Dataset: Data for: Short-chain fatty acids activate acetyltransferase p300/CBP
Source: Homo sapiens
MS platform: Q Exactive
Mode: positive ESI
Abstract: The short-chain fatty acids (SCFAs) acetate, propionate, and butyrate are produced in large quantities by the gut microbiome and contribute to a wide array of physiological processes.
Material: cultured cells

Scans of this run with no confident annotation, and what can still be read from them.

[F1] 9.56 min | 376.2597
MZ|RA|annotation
57.0709|2|C4H9+ (piece *C(C)(C)C)
145.0764|1|C9H9N2+
209.1291|2|C11H17N2O2+
275.1759|1|C16H23N2O2+ (piece *c1cc(NC(=O)C(C)(C)C)cc(NC(=O)C(C)(C)C)c1)
292.2026|4|C16H26N3O2+ (piece *Nc1cc(NC(=O)C(C)(C)C)cc(NC(=O)C(C)(C)C)c1)
293.1865|7|C16H25N2O3+ loss of C5H9N
294.1899|1|
302.1869|10|C17H24N3O2+ loss of C4H10O
303.1903|2|
358.2495|2|C21H32N3O2+ loss of H2O
359.2534|1|
376.2600|100|C21H34N3O3+ precursor
What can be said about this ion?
[M+H]+ of C21H33N3O3, probably CC(C)(C)C(=O)Nc1cc(NC(=O)C(C)(C)C)cc(NC(=O)C(C)(C)C)c1. Estimated probability 0.76.
Candidates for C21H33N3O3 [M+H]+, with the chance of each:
  CC(C)(C)C(=O)Nc1cc(NC(=O)C(C)(C)C)cc(NC(=O)C(C)(C)C)c1 0.76
  not listed 0.24

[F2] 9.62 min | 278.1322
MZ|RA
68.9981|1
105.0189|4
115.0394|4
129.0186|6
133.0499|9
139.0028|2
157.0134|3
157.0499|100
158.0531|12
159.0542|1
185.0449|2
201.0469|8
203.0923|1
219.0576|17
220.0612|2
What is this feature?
[M+H]+ of C12H20O7, probably Triethyl citrate, CCOC(=O)CC(O)(CC(=O)OCC)C(=O)OCC. The selected precursor is its M+1 isotope peak. Estimated probability 0.87.

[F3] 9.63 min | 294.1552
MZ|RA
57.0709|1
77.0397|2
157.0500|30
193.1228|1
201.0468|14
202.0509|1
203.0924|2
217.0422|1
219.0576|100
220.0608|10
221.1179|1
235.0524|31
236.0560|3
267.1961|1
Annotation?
Composition C12H24NO7+; not identified further. Much of the strong signal is not assigned to this ion.

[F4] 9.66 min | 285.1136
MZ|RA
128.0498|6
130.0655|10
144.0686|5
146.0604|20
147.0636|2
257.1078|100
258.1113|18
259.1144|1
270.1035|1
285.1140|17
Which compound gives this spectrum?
Ion formula probably C18H13N4+.

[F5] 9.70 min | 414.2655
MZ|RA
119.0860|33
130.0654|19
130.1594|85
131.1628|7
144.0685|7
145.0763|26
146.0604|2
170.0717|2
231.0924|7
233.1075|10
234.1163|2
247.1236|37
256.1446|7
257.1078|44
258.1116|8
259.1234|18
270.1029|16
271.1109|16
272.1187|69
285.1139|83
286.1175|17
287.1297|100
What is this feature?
Low-mass fragments fit 145.0763 C9H9N2+, 130.1594 C8H20N+, 130.0654 C9H8N+, 119.0860 C9H11+. Possible markers: 130.0654 (indole methylene). No formula scored well. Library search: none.

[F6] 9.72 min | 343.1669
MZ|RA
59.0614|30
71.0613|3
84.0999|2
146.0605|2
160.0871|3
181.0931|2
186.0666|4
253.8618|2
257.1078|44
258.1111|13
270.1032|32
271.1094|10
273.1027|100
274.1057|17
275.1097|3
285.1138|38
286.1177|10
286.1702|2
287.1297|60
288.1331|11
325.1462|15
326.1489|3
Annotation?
Formula candidates: C19H23N2O4+ 0.12. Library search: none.

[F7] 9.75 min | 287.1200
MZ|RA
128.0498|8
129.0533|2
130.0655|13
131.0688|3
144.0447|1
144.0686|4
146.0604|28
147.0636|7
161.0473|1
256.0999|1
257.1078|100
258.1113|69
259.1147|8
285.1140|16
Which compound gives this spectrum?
Low-mass fragments fit 130.0655 C9H8N+, 128.0498 C9H6N+. No formula scored well. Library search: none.

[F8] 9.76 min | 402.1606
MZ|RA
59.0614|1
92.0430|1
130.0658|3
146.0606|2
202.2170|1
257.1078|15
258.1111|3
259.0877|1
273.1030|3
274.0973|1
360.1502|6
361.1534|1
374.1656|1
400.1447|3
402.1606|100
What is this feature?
Precursor loses C2H2O to 360.1502. Low-mass fragments fit 130.0658 C9H8N+. Possible markers: 130.0658 (indole methylene). No formula scored well. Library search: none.

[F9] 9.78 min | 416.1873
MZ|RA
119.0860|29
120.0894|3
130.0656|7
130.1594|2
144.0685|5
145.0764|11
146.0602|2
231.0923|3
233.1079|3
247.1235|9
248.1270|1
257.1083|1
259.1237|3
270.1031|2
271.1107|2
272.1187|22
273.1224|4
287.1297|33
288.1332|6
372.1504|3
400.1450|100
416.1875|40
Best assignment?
Low-mass fragments fit 145.0764 C9H9N2+, 130.0656 C9H8N+, 119.0860 C9H11+. No formula scored well. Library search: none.

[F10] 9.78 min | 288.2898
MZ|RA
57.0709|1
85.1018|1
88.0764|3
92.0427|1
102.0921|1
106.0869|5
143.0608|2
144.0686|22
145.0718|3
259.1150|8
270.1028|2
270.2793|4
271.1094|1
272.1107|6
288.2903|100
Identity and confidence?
Precursor loses H2O to 270.2793. Low-mass fragments fit 106.0869 C4H12NO2+, 88.0764 C4H10NO+. No formula scored well. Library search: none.

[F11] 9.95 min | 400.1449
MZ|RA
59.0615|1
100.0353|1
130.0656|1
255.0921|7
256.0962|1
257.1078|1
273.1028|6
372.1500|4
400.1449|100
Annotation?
Precursor loses CO to 372.1500. Low-mass fragments fit 130.0656 C9H8N+. Possible markers: 130.0656 (indole methylene). Formula candidates: C27H18N3O+ 0.29. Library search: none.

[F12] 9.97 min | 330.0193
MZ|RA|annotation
98.9848|3|
111.0143|6|
136.0220|3|
141.9785|2|
175.0327|1|
187.0331|100|C10H7N2S+
188.0365|10|
189.0289|3|
219.0051|27|C10H7N2S2+
220.0134|17|C10H8N2S2+•
221.0010|2|
221.0159|1|
265.0682|2|
273.1026|14|
274.1064|5|
296.0317|5|C15H10N3S2+ loss of H2S
297.0361|2|
330.0193|95|C15H12N3S3+ precursor
What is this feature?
Ion formula probably C15H12N3S3+. Estimated probability 0.66.

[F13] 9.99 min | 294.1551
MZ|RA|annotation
67.0551|3|
69.0708|2|
79.0552|3|
81.0709|4|C6H9+
95.0499|4|C6H7O+
95.0863|10|C7H11+
97.0656|2|
109.1017|4|
117.9220|2|
121.1018|2|
133.0503|3|
157.0499|100|C7H9O4+
158.0532|4|
161.0962|2|
165.0913|5|C10H13O2+
177.8901|2|
194.8312|2|
203.0925|4|
235.2060|4|
274.0111|2|
277.2170|16|
290.8669|2|
Annotation?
[M+NH4]+ of C12H20O7, probably Triethyl citrate, CCOC(=O)CC(O)(CC(=O)OCC)C(=O)OCC. Estimated probability 0.90.
Candidates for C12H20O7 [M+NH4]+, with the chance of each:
  Triethyl citrate, CCOC(=O)CC(O)(CC(=O)OCC)C(=O)OCC 0.90
  not listed 0.10

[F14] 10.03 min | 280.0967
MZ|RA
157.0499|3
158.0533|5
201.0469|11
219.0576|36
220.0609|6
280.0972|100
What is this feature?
Ion formula probably C18H16OP+. The selected precursor is its M+1 isotope peak.

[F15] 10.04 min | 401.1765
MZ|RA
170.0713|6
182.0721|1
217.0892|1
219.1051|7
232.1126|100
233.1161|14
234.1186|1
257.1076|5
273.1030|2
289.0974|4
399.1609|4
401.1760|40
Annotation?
No formula scored well. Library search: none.

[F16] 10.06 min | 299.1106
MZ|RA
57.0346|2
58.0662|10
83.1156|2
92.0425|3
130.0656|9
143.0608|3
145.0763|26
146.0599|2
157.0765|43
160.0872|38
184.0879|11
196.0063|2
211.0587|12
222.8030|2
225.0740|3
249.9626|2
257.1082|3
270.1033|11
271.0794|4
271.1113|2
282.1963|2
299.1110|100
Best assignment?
Composition C12H20NaO7+; not identified further. A better scan would help confirm this.

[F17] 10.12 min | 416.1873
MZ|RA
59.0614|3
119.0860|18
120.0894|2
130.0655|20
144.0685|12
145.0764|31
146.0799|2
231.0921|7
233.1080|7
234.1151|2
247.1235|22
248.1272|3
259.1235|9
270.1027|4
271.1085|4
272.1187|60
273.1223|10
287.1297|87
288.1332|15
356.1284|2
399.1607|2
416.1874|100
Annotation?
Low-mass fragments fit 145.0764 C9H9N2+, 130.0655 C9H8N+, 119.0860 C9H11+. Possible markers: 130.0655 (indole methylene). No formula scored well. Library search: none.

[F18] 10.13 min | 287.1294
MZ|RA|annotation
136.0220|3|
143.0609|2|
144.0686|36|C9H8N2+•
145.0718|3|
150.0376|1|
151.0453|1|
257.1079|2|
258.1113|3|
270.1031|72|C18H12N3+ loss of NH3
271.1100|25|
272.1146|5|
287.1297|100|C18H15N4+ precursor
Identity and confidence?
Ion formula probably C18H15N4+. Estimated probability 0.67.
Candidates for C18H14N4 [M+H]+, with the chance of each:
  Nc1ccc(-c2ccc(N)c3cccnc23)c2ncccc12 (in silico) 0.11
  not listed 0.89

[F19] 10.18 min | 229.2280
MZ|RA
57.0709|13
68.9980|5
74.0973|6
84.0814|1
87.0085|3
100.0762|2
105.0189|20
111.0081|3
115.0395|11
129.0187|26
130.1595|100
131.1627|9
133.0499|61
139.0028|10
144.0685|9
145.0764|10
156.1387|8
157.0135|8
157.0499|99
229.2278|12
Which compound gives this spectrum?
Likely formula C13H28N2O ([M+H]+, ion C13H29N2O+). Much of the strong signal is not assigned to this ion.

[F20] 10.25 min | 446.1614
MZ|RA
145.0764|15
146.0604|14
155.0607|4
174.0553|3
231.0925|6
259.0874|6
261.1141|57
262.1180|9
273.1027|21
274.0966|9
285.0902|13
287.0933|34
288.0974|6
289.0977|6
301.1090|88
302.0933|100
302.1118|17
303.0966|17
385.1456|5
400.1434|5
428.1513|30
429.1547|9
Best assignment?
Precursor loses H2O to 428.1513. Low-mass fragments fit 145.0764 C9H9N2+. Formula candidates: C19H24N7O4S+ 0.24. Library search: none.

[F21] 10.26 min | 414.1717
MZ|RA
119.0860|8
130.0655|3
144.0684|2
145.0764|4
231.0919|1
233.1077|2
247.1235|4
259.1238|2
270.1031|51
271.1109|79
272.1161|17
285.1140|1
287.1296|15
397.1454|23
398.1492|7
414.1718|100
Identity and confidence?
Precursor loses NH3 to 397.1454. Formula candidates: C24H26ClN3Na+ 0.69. If right, neutral C24H26ClN3, [M+Na]+. If C24H26ClN3Na+: fragment formulas: 397.1454 C24H23ClN2Na+, 287.1296 C15H21ClN2Na+, 145.0764 C9H9N2+, 119.0860 C9H11+. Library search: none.

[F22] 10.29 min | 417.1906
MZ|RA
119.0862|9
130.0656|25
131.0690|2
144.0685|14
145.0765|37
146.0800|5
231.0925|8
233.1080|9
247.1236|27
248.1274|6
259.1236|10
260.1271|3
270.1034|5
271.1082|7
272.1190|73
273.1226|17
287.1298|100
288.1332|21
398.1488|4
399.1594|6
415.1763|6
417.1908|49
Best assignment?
Low-mass fragments fit 145.0765 C9H9N2+, 130.0656 C9H8N+, 119.0862 C9H11+. Possible markers: 130.0656 (indole methylene). No formula scored well. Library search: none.
